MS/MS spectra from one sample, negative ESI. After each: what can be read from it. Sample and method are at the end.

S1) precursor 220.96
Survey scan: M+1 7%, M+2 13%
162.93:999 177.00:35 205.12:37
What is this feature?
Ion formula C8H5Cl2O3-; adduct and structure open. What was isolated is the M+2 isotope of that ion. RT = 1891 s Collision energy 35.

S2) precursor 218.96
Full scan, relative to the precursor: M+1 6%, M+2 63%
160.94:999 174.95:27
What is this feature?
Tentative composition C8H5Cl2O3-. RT = 1896 s Collision energy 35.

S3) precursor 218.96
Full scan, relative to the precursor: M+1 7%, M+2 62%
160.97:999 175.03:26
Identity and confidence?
Tentative composition C8H5Cl2O3-. RT = 1884 s Collision energy 35.

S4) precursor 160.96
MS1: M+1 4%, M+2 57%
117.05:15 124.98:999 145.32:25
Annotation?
Tentative composition C6H3Cl2O-. May be an in-source fragment. RT = 1884 s Collision energy 35.

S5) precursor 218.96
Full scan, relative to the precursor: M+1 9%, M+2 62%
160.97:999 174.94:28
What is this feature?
Tentative composition C8H5Cl2O3-. RT = 1893 s Collision energy 35.

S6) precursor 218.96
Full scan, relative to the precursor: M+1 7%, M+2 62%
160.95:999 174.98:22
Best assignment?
[M-H]- of C8H6Cl2O3; best candidate, uncertain: 2,4-Dichlorophenoxyacetic acid, O=C(O)COc1ccc(Cl)cc1Cl. RT = 1887 s Collision energy 35.

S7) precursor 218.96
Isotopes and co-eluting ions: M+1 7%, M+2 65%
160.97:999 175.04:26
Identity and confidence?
Tentative composition C8H5Cl2O3-. RT = 1891 s Collision energy 35.

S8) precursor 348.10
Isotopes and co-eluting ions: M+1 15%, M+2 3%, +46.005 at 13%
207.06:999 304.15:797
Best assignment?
Tentatively Ampicillin, CC1(C)SC2C(NC(=O)C(N)c3ccccc3)C(=O)N2C1C(=O)O or a related isomer (C16H19N3O4S, [M-H]-). RT = 1896 s Collision energy 35.
Ranked candidates for C16H19N3O4S [M-H]-: Ampicillin, CC1(C)SC2C(NC(=O)C(N)c3ccccc3)C(=O)N2C1C(=O)O, p=30%; something else, p=70%

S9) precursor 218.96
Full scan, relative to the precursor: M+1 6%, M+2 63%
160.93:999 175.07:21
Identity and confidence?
Tentative composition C8H5Cl2O3-. A better scan would help confirm this. RT = 1889 s Collision energy 35.

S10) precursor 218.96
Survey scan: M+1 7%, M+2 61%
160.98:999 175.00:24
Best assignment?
Tentative composition C8H5Cl2O3-. RT = 1886 s Collision energy 35.

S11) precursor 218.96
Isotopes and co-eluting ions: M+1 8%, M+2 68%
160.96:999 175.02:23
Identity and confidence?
Tentative composition C8H5Cl2O3-. RT = 1894 s Collision energy 35.

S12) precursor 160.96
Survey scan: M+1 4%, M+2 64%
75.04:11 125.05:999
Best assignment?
Tentative composition C6H3Cl2O-. May be an in-source fragment. RT = 1888 s Collision energy 35.

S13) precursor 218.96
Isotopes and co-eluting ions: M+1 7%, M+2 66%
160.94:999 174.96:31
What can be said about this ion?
Ion formula C8H5Cl2O3-; adduct and structure open. A better scan would help confirm this. RT = 1882 s Collision energy 35.

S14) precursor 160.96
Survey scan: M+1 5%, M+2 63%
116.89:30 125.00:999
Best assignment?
Tentative composition C6H3Cl2O-. May be an in-source fragment. RT = 1883 s Collision energy 35.

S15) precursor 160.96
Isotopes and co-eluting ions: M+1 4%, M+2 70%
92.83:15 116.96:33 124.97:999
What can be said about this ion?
Ion formula C6H3Cl2O-; adduct and structure open. May be an in-source fragment. RT = 1891 s Collision energy 35.

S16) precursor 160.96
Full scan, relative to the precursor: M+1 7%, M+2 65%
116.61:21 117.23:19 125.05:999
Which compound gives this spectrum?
Tentative composition C6H3Cl2O-. May be an in-source fragment. RT = 1886 s Collision energy 35.

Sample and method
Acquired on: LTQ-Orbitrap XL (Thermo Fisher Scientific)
Sample metadata: blank injection
Title: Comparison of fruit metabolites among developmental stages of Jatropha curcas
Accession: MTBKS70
